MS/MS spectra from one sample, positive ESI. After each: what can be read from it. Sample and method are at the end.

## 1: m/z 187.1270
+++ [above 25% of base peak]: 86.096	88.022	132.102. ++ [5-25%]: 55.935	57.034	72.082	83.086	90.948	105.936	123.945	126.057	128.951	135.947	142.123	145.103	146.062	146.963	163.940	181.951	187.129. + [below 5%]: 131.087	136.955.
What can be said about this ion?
Best ion formula, uncertain: C9H19N2S+. The call may need more than this one scan. (p = 0.73). Retention 151 s.
Fragment ions: 72.082: C4H10N+ (loss of C5H9NS); 83.086: C6H11+ (loss of C3H8N2S); 86.096: C5H12N+ (loss of C4H7NS); 88.022: C3H6NS+ (loss of C6H13N); 145.103: C8H17S+ (loss of CH2N2)
Possible structures for C9H18N2S [M+H]+ (probability): 3-cyclohexyl-1,1-dimethylthiourea, CN(C)C(=S)NC1CCCCC1: 36%; something else: 64%

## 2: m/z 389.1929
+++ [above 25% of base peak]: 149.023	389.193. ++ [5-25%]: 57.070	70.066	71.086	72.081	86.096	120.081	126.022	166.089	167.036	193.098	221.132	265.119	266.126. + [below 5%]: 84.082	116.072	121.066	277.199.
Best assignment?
Low-mass fragments fit 120.081 C8H10N+, 86.096 C5H12N+, 72.081 C4H10N+, 71.086 C5H11+, 70.066 C4H8N+, 57.070 C4H9+. Formula: undetermined. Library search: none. Retention 156 s.

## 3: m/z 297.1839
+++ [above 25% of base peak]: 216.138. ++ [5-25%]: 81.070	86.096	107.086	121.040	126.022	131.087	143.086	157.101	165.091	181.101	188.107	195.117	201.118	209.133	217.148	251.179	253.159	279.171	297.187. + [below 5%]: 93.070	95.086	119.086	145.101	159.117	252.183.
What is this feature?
Best ion formula, uncertain: C20H25O2+. This ion alone may not settle the call. Much of the strong signal is not assigned to this ion. Retention 159 s.

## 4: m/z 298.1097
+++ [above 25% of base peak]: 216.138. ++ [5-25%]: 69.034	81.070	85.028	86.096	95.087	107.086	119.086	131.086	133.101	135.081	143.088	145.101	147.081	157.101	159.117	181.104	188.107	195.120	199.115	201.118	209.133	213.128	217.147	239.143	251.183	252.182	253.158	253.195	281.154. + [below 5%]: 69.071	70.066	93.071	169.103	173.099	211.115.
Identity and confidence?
Low-mass fragments fit 159.117 C12H15+, 157.101 C12H13+, 145.101 C11H13+, 133.101 C10H13+, 131.086 C10H11+, 119.086 C9H11+, 107.086 C8H11+, 95.087 C7H11+, 86.096 C5H12N+, 85.028 C4H5O2+, 81.070 C6H9+. Candidate ion formulas, none certain: C14H20NO4S+ 0.38. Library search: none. Retention 159 s.

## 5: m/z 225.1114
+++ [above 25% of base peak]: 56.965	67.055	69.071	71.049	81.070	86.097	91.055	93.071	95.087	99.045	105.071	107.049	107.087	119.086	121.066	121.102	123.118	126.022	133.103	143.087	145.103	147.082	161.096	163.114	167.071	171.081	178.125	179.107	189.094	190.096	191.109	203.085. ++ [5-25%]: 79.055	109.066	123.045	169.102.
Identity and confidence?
Neutral losses: CH2O2 to 179.107, 3 H2O to 171.081, CH2O2 + H2O to 161.096, C6H10O4 to 79.055. Low-mass fragments fit 123.045 C7H7O2+, 121.102 C9H13+, 119.086 C9H11+, 109.066 C7H9O+, 107.087 C8H11+, 105.071 C8H9+, 99.045 C5H7O2+, 95.087 C7H11+, 93.071 C7H9+, 91.055 C7H7+, 86.097 C5H12N+, 81.070 C6H9+, 79.055 C6H7+, 69.071 C5H9+, 67.055 C5H7+. Formula: undetermined. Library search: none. Retention 161 s.

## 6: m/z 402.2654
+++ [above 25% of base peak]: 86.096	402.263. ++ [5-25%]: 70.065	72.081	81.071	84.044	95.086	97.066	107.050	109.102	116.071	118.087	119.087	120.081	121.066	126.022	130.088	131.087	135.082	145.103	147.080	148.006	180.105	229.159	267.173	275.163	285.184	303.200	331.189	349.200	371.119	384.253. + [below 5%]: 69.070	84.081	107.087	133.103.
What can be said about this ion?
Neutral losses: H2O to 384.253. Candidate ion formulas, none certain: C24H36NO4+ 0.84. If right, neutral C24H35NO4, [M+H]+. Under C24H36NO4+: fragment formulas: 384.253 C24H34NO3+, 331.189 C20H27O4+, 285.184 C19H25O2+, 275.163 C17H23O3+, 267.173 C19H23O+, 229.159 C16H21O+, 147.080 C10H11O+, 135.082 C9H11O+, 131.087 C10H11+, 120.081 C8H10N+, 118.087 C5H12NO2+, 116.071 C5H10NO2+, 109.102 C8H13+, 107.087 C8H11+, 107.050 C7H7O+, 97.066 C6H9O+, 95.086 C7H11+, 86.096 C5H12N+, 84.081 C5H10N+, 84.044 C4H6NO+, 81.071 C6H9+, 72.081 C4H10N+, 70.065 C4H8N+, 69.070 C5H9+. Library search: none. Retention 165 s.

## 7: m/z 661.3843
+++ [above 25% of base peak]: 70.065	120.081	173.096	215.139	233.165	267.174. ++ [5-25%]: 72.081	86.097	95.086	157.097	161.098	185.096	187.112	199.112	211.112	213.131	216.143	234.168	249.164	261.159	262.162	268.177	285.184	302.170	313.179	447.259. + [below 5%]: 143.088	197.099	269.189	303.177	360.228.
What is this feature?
Low-mass fragments fit 120.081 C8H10N+, 95.086 C7H11+, 86.097 C5H12N+, 72.081 C4H10N+, 70.065 C4H8N+. Formula: undetermined. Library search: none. Retention 172 s.

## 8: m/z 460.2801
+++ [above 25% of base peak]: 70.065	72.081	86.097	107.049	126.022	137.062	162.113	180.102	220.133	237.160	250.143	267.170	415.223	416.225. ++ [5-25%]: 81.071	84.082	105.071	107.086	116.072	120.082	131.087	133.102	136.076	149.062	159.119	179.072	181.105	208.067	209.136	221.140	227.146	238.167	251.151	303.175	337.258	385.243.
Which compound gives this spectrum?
Neutral losses: C2H7N to 415.223. Low-mass fragments fit 136.076 C8H10NO+, 133.102 C10H13+, 131.087 C10H11+, 107.086 C8H11+, 105.071 C8H9+, 86.097 C5H12N+, 84.082 C5H10N+, 81.071 C6H9+, 72.081 C4H10N+, 70.065 C4H8N+. Formula: undetermined. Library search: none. Retention 172 s.

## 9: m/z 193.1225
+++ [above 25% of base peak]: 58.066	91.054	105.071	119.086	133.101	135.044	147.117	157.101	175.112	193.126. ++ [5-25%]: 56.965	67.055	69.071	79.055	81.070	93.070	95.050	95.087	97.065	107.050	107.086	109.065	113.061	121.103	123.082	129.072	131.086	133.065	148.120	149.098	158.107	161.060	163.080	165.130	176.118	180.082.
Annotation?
Neutral losses: H2O to 175.112, 2 H2O to 157.101, CH2O2 to 147.117, C2H4O2 to 133.101. Low-mass fragments fit 147.117 C11H15+, 133.101 C10H13+, 131.086 C10H11+, 119.086 C9H11+, 113.061 C6H9O2+, 107.086 C8H11+, 105.071 C8H9+, 95.087 C7H11+, 95.050 C6H7O+, 93.070 C7H9+, 91.054 C7H7+, 81.070 C6H9+, 79.055 C6H7+, 69.071 C5H9+, 67.055 C5H7+, 58.066 C3H8N+. Formula: undetermined. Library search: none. Retention 174 s.

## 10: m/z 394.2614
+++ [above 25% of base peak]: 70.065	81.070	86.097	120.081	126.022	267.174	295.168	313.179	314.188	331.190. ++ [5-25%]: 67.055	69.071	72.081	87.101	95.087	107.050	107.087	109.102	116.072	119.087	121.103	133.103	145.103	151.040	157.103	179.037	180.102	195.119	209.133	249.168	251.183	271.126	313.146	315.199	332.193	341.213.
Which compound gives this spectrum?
Candidate ion formulas, none certain: C22H36NO5+ 0.72. Under C22H36NO5+: peaks explained: 341.213 C22H29O3+, 331.190 C20H27O4+, 313.179 C20H25O3+, 295.168 C20H23O2+, 267.174 C19H23O+, 249.168 C12H25O5+, 209.133 C16H17+, 180.102 C10H14NO2+, 151.040 C8H7O3+, 120.081 C8H10N+, 109.102 C8H13+, 107.087 C8H11+, 107.050 C7H7O+, 95.087 C7H11+, 86.097 C5H12N+, 81.070 C6H9+, 72.081 C4H10N+, 70.065 C4H8N+, 69.071 C5H9+, 67.055 C5H7+. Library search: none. Retention 174 s.

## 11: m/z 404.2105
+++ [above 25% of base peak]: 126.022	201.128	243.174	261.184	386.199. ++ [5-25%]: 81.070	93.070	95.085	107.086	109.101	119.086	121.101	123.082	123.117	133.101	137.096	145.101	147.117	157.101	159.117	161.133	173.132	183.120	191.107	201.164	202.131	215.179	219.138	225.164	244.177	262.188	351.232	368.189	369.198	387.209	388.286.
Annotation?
Best ion formula, uncertain: C19H34NO6S+. (p = 0.55). Retention 200 s.
Fragment ions: 81.070: C6H9+; 93.070: C7H9+; 95.085: C7H11+; 107.086: C8H11+; 109.101: C8H13+; 119.086: C9H11+; 121.101: C9H13+; 123.117: C9H15+; 126.022: C2H8NO3S+; 133.101: C10H13+; 137.096: C9H13O+; 145.101: C11H13+; 147.117: C11H15+; 157.101: C12H13+; 159.117: C12H15+; 161.133: C12H17+; 173.132: C13H17+; 183.120: C11H19S+; 191.107: C12H15O2+; 201.128: C14H17O+; 201.164: C15H21+; 215.179: C16H23+ (loss of C3H11NO6S); 219.138: C14H19O2+ (loss of C5H15NO4S); 225.164: C17H21+ (loss of C2H13NO6S); 243.174: C17H23O+ (loss of C2H11NO5S); 261.184: C17H25O2+ (loss of C2H9NO4S); 368.189: C19H30NO4S+ (loss of 2 H2O); 386.199: C19H32NO5S+ (loss of H2O)

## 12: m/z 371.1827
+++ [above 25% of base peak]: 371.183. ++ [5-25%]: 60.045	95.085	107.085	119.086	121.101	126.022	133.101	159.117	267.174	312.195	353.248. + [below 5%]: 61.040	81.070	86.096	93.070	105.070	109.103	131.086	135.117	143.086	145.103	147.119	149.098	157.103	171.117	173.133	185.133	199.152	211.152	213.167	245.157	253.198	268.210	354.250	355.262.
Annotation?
Low-mass fragments fit 173.133 C13H17+, 171.117 C13H15+, 159.117 C12H15+, 143.086 C11H11+, 135.117 C10H15+, 133.101 C10H13+, 131.086 C10H11+, 121.101 C9H13+, 119.086 C9H11+, 107.085 C8H11+, 105.070 C8H9+, 95.085 C7H11+, 93.070 C7H9+, 86.096 C5H12N+, 81.070 C6H9+, 60.045 C2H6NO+. Formula: undetermined. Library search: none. Retention 201 s.

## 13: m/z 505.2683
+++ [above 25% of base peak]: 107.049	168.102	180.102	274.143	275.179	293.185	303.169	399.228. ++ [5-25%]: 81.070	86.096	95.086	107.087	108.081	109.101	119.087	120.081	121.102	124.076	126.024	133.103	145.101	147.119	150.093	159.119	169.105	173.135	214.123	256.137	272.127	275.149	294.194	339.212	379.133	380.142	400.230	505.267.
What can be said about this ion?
Best ion formula, uncertain: C30H37N2O5+. This scan alone may not settle the call. (p = 0.72). Retention 202 s.
Fragment ions: 81.070: C6H9+; 86.096: C5H12N+; 95.086: C7H11+; 107.049: C7H7O+; 107.087: C8H11+; 108.081: C7H10N+; 109.101: C8H13+; 120.081: C8H10N+; 121.102: C9H13+; 124.076: C7H10NO+; 145.101: C11H13+; 168.102: C9H14NO2+; 180.102: C10H14NO2+; 214.123: C14H16NO+; 272.127: C16H18NO3+; 274.143: C16H20NO3+; 275.179: C21H23+; 293.185: C16H25N2O3+; 303.169: C17H23N2O3+; 339.212: C26H27+ (loss of C4H10N2O5); 399.228: C23H31N2O4+ (loss of C7H6O); 505.267: C30H37N2O5+ precursor

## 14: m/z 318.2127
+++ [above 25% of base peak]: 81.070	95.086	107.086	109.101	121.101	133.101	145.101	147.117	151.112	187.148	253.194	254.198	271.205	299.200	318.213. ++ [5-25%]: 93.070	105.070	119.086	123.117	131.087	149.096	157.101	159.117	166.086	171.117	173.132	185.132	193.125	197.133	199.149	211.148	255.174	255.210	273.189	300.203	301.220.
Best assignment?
Best ion formula, uncertain: C20H29O3+. What was isolated is the M+1 isotope of that ion. (p = 0.84). Retention 205 s.

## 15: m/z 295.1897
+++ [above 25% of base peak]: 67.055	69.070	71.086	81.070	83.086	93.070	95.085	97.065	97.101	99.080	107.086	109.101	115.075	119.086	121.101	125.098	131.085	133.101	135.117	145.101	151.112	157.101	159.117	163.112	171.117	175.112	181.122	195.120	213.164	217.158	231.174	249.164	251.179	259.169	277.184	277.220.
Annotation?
Ion C17H27O4+, likely [M+H]+ of C17H26O4; structure open. (p = 0.82). Retention 209 s.
Fragment ions: 67.055: C5H7+; 69.070: C5H9+; 71.086: C5H11+; 81.070: C6H9+; 83.086: C6H11+; 93.070: C7H9+; 95.085: C7H11+; 97.065: C6H9O+ (loss of C11H18O3); 97.101: C7H13+ (loss of C10H14O4); 99.080: C6H11O+ (loss of C11H16O3); 107.086: C8H11+ (loss of C9H16O4); 109.101: C8H13+ (loss of C9H14O4); 115.075: C6H11O2+ (loss of C11H16O2); 119.086: C9H11+ (loss of C8H16O4); 121.101: C9H13+ (loss of C8H14O4); 131.085: C10H11+ (loss of C7H16O4); 133.101: C10H13+ (loss of C7H14O4); 135.117: C10H15+ (loss of C7H12O4); 145.101: C11H13+ (loss of C6H14O4); 151.112: C10H15O+ (loss of C7H12O3); 157.101: C12H13+ (loss of C5H14O4); 159.117: C12H15+ (loss of C5H12O4); 163.112: C11H15O+ (loss of C6H12O3); 175.112: C12H15O+ (loss of C5H12O3); 181.122: C11H17O2+ (loss of C6H10O2); 213.164: C16H21+ (loss of CH6O4); 217.158: C15H21O+ (loss of C2H6O3); 231.174: C16H23O+ (loss of CH2O2 + H2O); 259.169: C17H23O2+ (loss of 2 H2O)

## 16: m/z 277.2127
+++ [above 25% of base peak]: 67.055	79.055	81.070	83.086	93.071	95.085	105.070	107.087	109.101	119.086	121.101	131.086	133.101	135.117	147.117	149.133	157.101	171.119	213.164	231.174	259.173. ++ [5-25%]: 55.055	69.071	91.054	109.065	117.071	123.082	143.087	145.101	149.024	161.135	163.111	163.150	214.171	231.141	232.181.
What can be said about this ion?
Low-mass fragments fit 109.101 C8H13+, 95.085 C7H11+, 83.086 C6H11+, 81.070 C6H9+, 69.071 C5H9+, 67.055 C5H7+, 55.055 C4H7+. Formula: undetermined. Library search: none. Retention 213 s.

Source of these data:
Source: Mus musculus
Mass spectrometer: Q-Exactive
Preparation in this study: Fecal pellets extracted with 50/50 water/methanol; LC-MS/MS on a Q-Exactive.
Setting: In chamber
Latitude and longitude as deposited: 32.84 N, 117.26 W
Extract: 50/50 water/methanol
Time: collection 7
Medium: high-fat diet
Treatment: intermittent hypoxia (IHH)
Dose: 8 weeks
Material: feces
Genotype: LDLR knockout
Cage: 2
Data set: Mouse Fecal Metabolites
